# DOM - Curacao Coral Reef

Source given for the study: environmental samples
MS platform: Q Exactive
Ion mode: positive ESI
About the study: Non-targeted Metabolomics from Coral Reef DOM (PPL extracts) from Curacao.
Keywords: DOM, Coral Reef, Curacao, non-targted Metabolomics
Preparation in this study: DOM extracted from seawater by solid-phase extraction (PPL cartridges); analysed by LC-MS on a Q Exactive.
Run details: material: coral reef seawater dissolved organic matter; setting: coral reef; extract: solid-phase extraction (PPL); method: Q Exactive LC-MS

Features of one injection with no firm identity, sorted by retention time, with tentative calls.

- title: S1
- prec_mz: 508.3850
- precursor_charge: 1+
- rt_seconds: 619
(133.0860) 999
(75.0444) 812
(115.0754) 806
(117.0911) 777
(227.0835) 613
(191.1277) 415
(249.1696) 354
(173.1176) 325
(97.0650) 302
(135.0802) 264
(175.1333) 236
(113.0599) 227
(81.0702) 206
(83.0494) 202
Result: Tentative formulas, best first: C26H54NO8+ 0.78. Top candidate: [M+NH4]+ of C26H50O8. Under C26H54NO8+: peaks explained: 249.1696 C12H25O5+, 191.1277 C9H19O4+, 175.1333 C9H19O3+, 173.1176 C9H17O3+, 135.0802 C9H11O+, 133.0860 C6H13O3+, 117.0911 C6H13O2+, 115.0754 C6H11O2+, 113.0599 C6H9O2+, 97.0650 C6H9O+, 83.0494 C5H7O+, 81.0702 C6H9+, 75.0444 C3H7O2+.

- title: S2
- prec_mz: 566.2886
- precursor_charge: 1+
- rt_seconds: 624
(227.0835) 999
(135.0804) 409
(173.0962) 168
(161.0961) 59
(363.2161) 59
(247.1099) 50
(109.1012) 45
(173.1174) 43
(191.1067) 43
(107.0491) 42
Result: Fragments with one fitting formula: 135.0804 C9H11O+. Tentative formulas, best first: C29H45NO8P+ 0.48.

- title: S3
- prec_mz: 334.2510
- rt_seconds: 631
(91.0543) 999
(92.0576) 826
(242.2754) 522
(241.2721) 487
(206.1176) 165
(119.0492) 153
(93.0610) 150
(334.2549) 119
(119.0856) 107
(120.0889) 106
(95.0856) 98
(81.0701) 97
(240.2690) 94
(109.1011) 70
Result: Fragments with one fitting formula: 119.0856 C9H11+, 109.1011 C8H13+, 95.0856 C7H11+, 91.0543 C7H7+, 81.0701 C6H9+. Commonly read as 91.0543 (benzyl or tropylium), though other structures fit.

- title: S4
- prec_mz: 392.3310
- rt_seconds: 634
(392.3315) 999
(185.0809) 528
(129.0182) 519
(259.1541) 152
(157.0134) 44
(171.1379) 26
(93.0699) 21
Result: Fragments with one fitting formula: 171.1379 C10H19O2+, 157.0134 C6H5O5+, 129.0182 C5H5O4+.

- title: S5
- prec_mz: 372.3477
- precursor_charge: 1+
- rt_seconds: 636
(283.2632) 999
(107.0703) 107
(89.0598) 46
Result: [M]+ of C22H46NO3; a weak lead is 2-hexadecanoyloxyethyl-(2-hydroxyethyl)-dimethylazanium, CCCCCCCCCCCCCCCC(=O)OCC[N+](C)(C)CCO or something close to it.
Ranked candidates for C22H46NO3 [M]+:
- 2-hexadecanoyloxyethyl-(2-hydroxyethyl)-dimethylazanium, CCCCCCCCCCCCCCCC(=O)OCC[N+](C)(C)CCO 0.67
- something else 0.33
Peak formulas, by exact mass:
- 107.0703 = C4H11O3+
- 283.2632 = C18H35O2+ (loss of C4H11NO)

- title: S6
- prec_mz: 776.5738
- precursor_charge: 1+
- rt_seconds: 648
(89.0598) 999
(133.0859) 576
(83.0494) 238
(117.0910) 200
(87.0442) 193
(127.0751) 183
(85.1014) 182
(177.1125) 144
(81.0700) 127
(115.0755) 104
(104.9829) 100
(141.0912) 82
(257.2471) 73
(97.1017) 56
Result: Ion C38H82NO14+, likely [M+NH4]+ of C38H78O14; structure open. Likely class: Organooxygen compounds.
Ranked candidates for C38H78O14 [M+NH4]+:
- CCCCCCCCCCCCOCCOCCOCCOCCOCCOCCOCCOCCOCCOCCOCCOCCOCCO 0.30
- something else 0.70
Peak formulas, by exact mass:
- 81.0700 = C6H9+
- 83.0494 = C5H7O+
- 85.1014 = C6H13+
- 87.0442 = C4H7O2+
- 89.0598 = C4H9O2+
- 97.1017 = C7H13+
- 104.9829 = C2HO5+
- 115.0755 = C6H11O2+
- 117.0910 = C6H13O2+
- 127.0751 = C7H11O2+
- 133.0859 = C6H13O3+
- 141.0912 = C8H13O2+
- 177.1125 = C8H17O4+
- 257.2471 = C16H33O2+

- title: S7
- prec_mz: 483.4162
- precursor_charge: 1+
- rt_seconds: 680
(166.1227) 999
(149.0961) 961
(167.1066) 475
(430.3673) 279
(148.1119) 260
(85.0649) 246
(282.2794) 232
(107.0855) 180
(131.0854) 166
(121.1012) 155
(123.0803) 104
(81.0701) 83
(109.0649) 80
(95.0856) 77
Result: Ion C28H55N2O4+, likely [M+NH4]+ of C28H51NO4; structure open.
Peak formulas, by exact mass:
- 81.0701 = C6H9+
- 85.0649 = C5H9O+
- 95.0856 = C7H11+
- 107.0855 = C8H11+
- 109.0649 = C7H9O+
- 121.1012 = C9H13+
- 123.0803 = C8H11O+
- 131.0854 = C10H11+
- 148.1119 = C10H14N+
- 149.0961 = C10H13O+
- 166.1227 = C10H16NO+
- 167.1066 = C10H15O2+
- 282.2794 = C18H36NO+
- 430.3673 = C28H48NO2+ (loss of 2 H2O + NH3)

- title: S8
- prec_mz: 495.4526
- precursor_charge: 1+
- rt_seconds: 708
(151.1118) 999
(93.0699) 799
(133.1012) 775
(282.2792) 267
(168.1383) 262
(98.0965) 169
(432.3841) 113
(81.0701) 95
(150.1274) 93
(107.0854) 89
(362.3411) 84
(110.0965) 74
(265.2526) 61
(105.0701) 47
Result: Tentative composition C30H59N2O3+. This ion alone may not settle the call.
Peak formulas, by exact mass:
- 81.0701 = C6H9+
- 93.0699 = C7H9+
- 98.0965 = C6H12N+
- 105.0701 = C8H9+
- 107.0854 = C8H11+
- 110.0965 = C7H12N+
- 133.1012 = C10H13+
- 150.1274 = C10H16N+
- 151.1118 = C10H15O+
- 168.1383 = C10H18NO+
- 265.2526 = C18H33O+
- 282.2792 = C18H36NO+
- 362.3411 = C24H44NO+ (loss of C6H15NO2)
- 432.3841 = C28H50NO2+ (loss of C2H9NO)

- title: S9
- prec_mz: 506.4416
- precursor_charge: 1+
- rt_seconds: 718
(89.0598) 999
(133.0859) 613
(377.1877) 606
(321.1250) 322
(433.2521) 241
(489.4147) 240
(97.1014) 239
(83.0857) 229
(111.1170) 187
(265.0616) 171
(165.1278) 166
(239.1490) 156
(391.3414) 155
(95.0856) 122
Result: [M+NH4]+ of C28H56O6; a weak lead is CCCCCCCCC=CCCCCCCCCOCCOCCOCCOCCOCCO or something close to it.
Ranked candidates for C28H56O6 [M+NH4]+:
- CCCCCCCCC=CCCCCCCCCOCCOCCOCCOCCOCCO 0.58
- something else 0.42
Peak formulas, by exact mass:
- 83.0857 = C6H11+
- 95.0856 = C7H11+
- 97.1014 = C7H13+
- 111.1170 = C8H15+
- 165.1278 = C11H17O+
- 239.1490 = C10H23O6+
- 391.3414 = C22H47O5+ (loss of C6H13NO)
- 489.4147 = C28H57O6+ (loss of NH3)
